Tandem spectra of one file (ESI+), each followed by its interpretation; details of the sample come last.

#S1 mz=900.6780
strong (>30%): 184.073
medium (5-30%): 185.077 627.539 [C44H69NO+•] 841.602 843.619 898.664 900.680 [C54H95NO7P+ precursor]
weak (<5%): 725.557 783.567 [C48H80O6P+ (C6H15NO lost)] 788.615 838.577 844.624
-> Ion formula probably C54H95NO7P+. A better scan would help confirm this. tR 581 s.

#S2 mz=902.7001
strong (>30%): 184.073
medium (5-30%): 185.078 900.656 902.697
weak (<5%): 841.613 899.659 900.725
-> Ion formula probably C54H97NO7P+. tR 584 s.

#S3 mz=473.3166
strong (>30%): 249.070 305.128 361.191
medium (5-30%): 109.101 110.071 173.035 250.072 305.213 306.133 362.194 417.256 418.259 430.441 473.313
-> The ion is C29H46O3P+. A better scan would help confirm this. tR 586 s.

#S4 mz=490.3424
strong (>30%): 305.129 [C17H22O3P+ (C12H27N lost)] 361.191 [C21H30O3P+ (C8H19N lost)]
medium (5-30%): 249.067 [C13H14O3P+] 362.195 417.254 [C25H38O3P+ (C4H11N lost)] 418.258 473.314
weak (<5%): 306.135
-> Ion formula probably C29H49NO3P+. Likely class: Benzene and substituted derivatives. A better scan would help confirm this. tR 588 s.
Ranked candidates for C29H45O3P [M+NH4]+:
  bis(2,4-ditert-butylphenyl) methyl phosphite, COP(Oc1ccc(C(C)(C)C)cc1C(C)(C)C)Oc1ccc(C(C)(C)C)cc1C(C)(C)C: 29%
  CC(C)(C)c1ccc(OP(C)(=O)Oc2ccc(C(C)(C)C)cc2C(C)(C)C)c(C(C)(C)C)c1: 8%
  not listed: 63%

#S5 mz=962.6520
strong (>30%): 473.316
medium (5-30%): 417.255 [C25H38O3P+] 474.320 475.329 [C22H53O6P2+] 495.298 [C24H49O6P2+]
-> Ion formula probably C58H94NO6P2+. Likely class: Benzene and substituted derivatives. This ion alone may not settle the call. tR 588 s.

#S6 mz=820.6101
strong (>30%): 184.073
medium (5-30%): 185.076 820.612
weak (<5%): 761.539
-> Tentatively the lipid PC O-40:7 (C48H84NO7P, [M+H]+). The selected precursor is its M+2 isotope peak. tR 597 s.

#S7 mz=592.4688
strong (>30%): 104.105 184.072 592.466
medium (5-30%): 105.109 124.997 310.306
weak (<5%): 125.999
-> The ion is C32H67NO6P+. A better scan would help confirm this. tR 598 s.

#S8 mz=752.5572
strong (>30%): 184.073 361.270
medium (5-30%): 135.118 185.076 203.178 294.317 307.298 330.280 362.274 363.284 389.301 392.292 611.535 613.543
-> The ion is C43H79NO7P+. tR 603 s.

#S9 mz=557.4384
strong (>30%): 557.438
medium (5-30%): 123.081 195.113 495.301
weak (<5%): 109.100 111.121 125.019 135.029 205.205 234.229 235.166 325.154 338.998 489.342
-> Ion formula probably C30H62NaO7+. This ion alone may not settle the call. tR 605 s.

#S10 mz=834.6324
strong (>30%): 184.073
medium (5-30%): 185.075 361.273 [C23H37O3+] 362.281 [C19H41NO3P+] 474.370 [C26H53NO4P+] 831.699 834.643 [C49H89NO7P+ precursor]
weak (<5%): 832.579
-> Ion formula probably C49H89NO7P+. tR 609 s.

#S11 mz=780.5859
strong (>30%): 184.073
medium (5-30%): 146.982 185.076 361.275 [C23H37O3+] 387.290 [C25H39O3+] 389.304 [C25H41O3+] 390.309 392.292 [C20H43NO4P+]
weak (<5%): 639.568 [C43H75O3+ (C2H8NO4P lost)] 641.582
-> Ion formula probably C45H83NO7P+. tR 611 s.

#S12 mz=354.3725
strong (>30%): 284.293 [C18H38NO+ (C5H10 lost)] 354.371 [C23H48NO+ precursor]
medium (5-30%): 88.078 135.114 158.156 184.074 264.263 265.273 285.300
weak (<5%): 124.999 165.050 172.168 [C10H22NO+ (C13H26 lost)] 184.139 312.323
-> Likely formula C23H47NO ([M+H]+, ion C23H48NO+). tR 615 s.
Ranked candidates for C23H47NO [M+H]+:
  N-(3-methylbutyl)octadecanamide, CCCCCCCCCCCCCCCCCC(=O)NCCC(C)C: 7%
  amylamine-C18:0, CCCCCCCCCCCCCCCCCC(=O)NCCCCC: 5%
  not listed: 88%

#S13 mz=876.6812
strong (>30%): 184.073
medium (5-30%): 817.595 820.618 [C48H87NO7P+ (C4H8 lost)] 874.672 876.678 [C52H95NO7P+ precursor]
weak (<5%): 185.074 819.616
-> Likely formula C52H94NO7P ([M+H]+, ion C52H95NO7P+). tR 615 s.

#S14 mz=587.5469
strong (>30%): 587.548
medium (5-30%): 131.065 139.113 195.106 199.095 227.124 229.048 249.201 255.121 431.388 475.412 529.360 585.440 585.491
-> Ion formula probably C36H72N2NaO2+. This ion alone may not settle the call. tR 618 s.

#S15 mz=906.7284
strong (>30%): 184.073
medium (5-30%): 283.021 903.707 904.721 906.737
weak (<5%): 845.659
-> Likely formula C54H100NO7P ([M+H]+, ion C54H101NO7P+). Likely class: Glycerophospholipids. tR 622 s.

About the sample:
Organism: Homo sapiens
MS platform: maXis
Clinical group: cystic fibrosis
Method: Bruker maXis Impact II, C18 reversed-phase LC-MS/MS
Extract: ethyl acetate and methanol
Material: sputum
Data set: Longitudinal CF Sputum Samples
Keywords: Cystic Fibrosis
Repository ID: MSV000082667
